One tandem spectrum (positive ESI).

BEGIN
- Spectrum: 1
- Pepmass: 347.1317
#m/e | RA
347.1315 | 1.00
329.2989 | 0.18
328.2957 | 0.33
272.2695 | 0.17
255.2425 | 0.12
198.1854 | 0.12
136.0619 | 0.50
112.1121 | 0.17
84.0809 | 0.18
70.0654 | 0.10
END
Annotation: By mass alone: 136.0619 C5H6N5+, 112.1121 C7H14N+, 84.0809 C5H10N+, 70.0654 C4H8N+. Possible markers: 136.0619 (protonated adenine), 84.0809 (lysine or pipecolate immonium), 70.0654 (proline immonium). RT = 486 s

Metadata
Source: Solanum lycopersicum
MS platform: Q Exactive
Extract: methanol-water (1:1)
Material: Seedling
Method: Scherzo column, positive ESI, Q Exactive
Time: 24h
Data set: Tomato Endophyte Positive Mode
Tags: Tomato, Endophyte
